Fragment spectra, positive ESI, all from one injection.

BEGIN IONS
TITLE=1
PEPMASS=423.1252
123.0466 179
139.0426 269
151.0127 78
163.0743 71 C10H11O2+
177.0408 80 C6H9O6+
180.9937 73
181.0518 63
191.0759 70
204.9282 87
208.0412 102
222.0533 58
223.0363 78
223.0699 82
223.0991 226
225.0950 94 C8H17O7+ loss of C12H6O3
237.0322 92
243.1134 138
249.0771 109 C13H13O5+ loss of C7H10O5
265.1502 63
273.0698 71
290.9847 77
291.0845 999 C15H15O6+ loss of C5H8O4
292.0774 78
293.1038 63 C15H17O6+ loss of C5H6O4
376.8385 63
383.1549 68
421.1570 63
421.3611 65
END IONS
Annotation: C20H23O10+; most likely C20H22O10 as [M+H]+. No structure assigned. (p = 0.83). Observed at 1.9 min.
Chance of each structure for C20H22O10 [M+H]+: 0.21 Oc1ccc(C2Oc3cc(OC4OCC(O)C(O)C4O)cc(O)c3CC2O)cc1O | 0.04 OCC1OC(Oc2cc(O)c3c(c2)OC(c2ccc(O)c(O)c2)C(O)C3)C(O)C1O | 0.04 Oc1cc(O)c2c(c1)OC(c1ccc(O)c(O)c1)C(OC1OCC(O)C(O)C1O)C2 | 0.71 not listed

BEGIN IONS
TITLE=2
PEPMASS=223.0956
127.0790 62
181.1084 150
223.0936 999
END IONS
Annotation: Tentative composition C10H16NaO4+. This scan alone may not settle the call. Observed at 1.9 min.

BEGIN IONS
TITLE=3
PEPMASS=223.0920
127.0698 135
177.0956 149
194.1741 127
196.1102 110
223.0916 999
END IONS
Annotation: Tentative composition C10H16NaO4+. This scan alone may not settle the call. Observed at 1.8 min.

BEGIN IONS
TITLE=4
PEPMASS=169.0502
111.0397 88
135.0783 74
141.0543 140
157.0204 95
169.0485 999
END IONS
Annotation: Ion formula C8H9O4+; adduct and structure open. This scan alone may not settle the call. Observed at 2.0 min.

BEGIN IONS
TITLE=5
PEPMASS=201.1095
87.0301 74
99.0322 20
119.0716 67 C5H11O3+ loss of C5H6O
125.0543 39
137.9745 42
169.0033 36
182.0415 55
183.1031 314 C10H15O3+ loss of H2O
184.1134 99
201.1098 999 C10H17O4+ precursor
END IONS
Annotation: Tentative composition C10H17O4+. This scan alone may not settle the call. (p = 0.80). Observed at 2.0 min.

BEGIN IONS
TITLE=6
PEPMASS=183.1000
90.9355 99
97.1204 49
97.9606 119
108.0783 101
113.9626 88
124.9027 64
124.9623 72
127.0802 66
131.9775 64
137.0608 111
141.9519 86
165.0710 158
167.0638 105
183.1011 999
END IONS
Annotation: Ion formula C10H15O3+; adduct and structure open. This scan alone may not settle the call. Observed at 1.9 min.

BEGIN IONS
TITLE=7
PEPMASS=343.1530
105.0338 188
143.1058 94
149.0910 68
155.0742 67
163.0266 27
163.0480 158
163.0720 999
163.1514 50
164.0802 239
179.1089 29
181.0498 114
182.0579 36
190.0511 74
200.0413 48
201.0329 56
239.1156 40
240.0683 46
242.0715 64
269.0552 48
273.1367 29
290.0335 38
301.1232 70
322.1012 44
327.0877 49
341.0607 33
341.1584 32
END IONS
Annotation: Ion formula C20H23O5+; adduct and structure open. This scan alone may not settle the call. Much of the strong signal is not assigned to this ion. Observed at 2.0 min.

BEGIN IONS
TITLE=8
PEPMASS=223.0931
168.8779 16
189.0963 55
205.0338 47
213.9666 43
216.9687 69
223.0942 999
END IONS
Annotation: Tentative composition C10H16NaO4+. This scan alone may not settle the call. Observed at 2.0 min.

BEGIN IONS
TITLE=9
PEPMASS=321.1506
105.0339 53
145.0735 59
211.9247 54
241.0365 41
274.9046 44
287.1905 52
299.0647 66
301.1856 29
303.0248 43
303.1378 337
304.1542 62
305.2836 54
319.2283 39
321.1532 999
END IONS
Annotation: Unassigned. Observed at 1.9 min.

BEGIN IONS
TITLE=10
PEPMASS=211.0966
105.0323 128 C7H5O+ loss of C4H10O3
149.0601 999 C9H9O2+ loss of C2H6O2
150.0664 201
162.0020 99
195.1024 95
211.0976 77 C11H15O4+ precursor
END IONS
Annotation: Tentatively 2-(2-Hydroxyethoxy)ethyl benzoate, O=C(OCCOCCO)c1ccccc1 (C11H14O4, [M+H]+). (p = 0.53). Observed at 2.0 min.
Chance of each structure for C11H14O4 [M+H]+: 0.53 2-(2-Hydroxyethoxy)ethyl benzoate, O=C(OCCOCCO)c1ccccc1 | 0.47 not listed

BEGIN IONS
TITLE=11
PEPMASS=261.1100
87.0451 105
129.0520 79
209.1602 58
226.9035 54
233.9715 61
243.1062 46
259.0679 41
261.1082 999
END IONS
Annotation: Ion formula C13H18NaO4+; adduct and structure open. Another ion of the same compound would help confirm this. Observed at 2.0 min.

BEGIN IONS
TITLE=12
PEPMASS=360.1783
105.0381 153
163.0415 303
163.0735 999 C10H11O2+ loss of C10H15NO3
163.9092 47
164.0585 150
164.0748 206
187.1645 120
199.0547 153
233.0557 129
257.0672 120
299.1279 144 C18H19O4+ loss of C2H7NO
309.0008 53
335.2272 132
339.2081 120
343.0735 167
343.1369 103
END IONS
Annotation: Ion formula C20H26NO5+; adduct and structure open. This scan alone may not settle the call. (p = 0.98). Observed at 1.8 min.

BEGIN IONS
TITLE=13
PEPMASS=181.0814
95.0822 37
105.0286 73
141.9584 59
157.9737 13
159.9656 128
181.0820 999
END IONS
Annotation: Tentative composition C8H14NaO3+. Another ion of the same compound would help confirm this. Observed at 1.6 min.

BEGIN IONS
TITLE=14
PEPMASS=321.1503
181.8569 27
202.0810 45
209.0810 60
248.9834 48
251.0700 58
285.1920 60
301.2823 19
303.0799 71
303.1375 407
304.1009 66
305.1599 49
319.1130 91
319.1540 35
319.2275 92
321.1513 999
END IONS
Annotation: Unknown. Observed at 1.9 min.

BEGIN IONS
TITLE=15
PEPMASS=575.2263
233.0870 55
241.0517 52 C14H9O4+
243.0900 89
252.9421 68
253.0424 66
255.8139 36
261.1004 322
262.1153 188
337.0464 70
337.1026 474 C18H18NaO5+
337.2080 71
338.1026 249
339.0647 52
339.1912 63 C20H28NaO3+
339.2429 81
349.1608 62
365.0077 58
365.0726 128
365.1349 999
366.0847 68
366.1344 126
368.1203 28
388.0688 32
397.1422 73
END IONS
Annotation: Tentative composition C31H36NaO9+. This scan alone may not settle the call. (p = 0.72). Observed at 1.6 min.

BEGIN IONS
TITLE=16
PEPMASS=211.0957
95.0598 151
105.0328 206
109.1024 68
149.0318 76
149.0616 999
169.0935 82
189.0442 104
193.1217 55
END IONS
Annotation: Ion formula C11H15O4+; adduct and structure open. This scan alone may not settle the call. Much of the strong signal is not assigned to this ion. Observed at 2.0 min.

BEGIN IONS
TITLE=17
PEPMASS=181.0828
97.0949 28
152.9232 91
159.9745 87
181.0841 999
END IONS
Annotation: Tentative composition C8H14NaO3+. Another ion of the same compound would help confirm this. Observed at 1.6 min.

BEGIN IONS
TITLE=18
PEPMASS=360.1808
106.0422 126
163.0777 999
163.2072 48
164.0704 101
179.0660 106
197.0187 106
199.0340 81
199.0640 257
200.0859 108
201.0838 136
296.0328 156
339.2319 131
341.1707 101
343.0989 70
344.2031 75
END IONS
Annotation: Ion formula C20H26NO5+; adduct and structure open. This scan alone may not settle the call. Much of the strong signal is not assigned to this ion. Observed at 1.7 min.

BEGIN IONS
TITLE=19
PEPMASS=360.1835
105.0318 176 C7H5O+
163.0316 364
163.0419 334
163.0759 999 C10H11O2+ loss of C10H15NO3
164.0775 277
199.0219 33
199.0589 149 C9H11O5+ loss of C11H15N
202.8502 134
203.0665 110
233.0631 131
334.9207 122
343.1318 155
344.1434 95
END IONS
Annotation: Tentative composition C20H26NO5+. This scan alone may not settle the call. (p = 0.77). Observed at 1.6 min.

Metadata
Source given for the study: environmental samples
Acquired on: maXis
Treatment: cadaver decomposition
Material: soil swab near human cadaver
Method: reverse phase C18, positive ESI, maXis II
Setting: temperate forest facility
Data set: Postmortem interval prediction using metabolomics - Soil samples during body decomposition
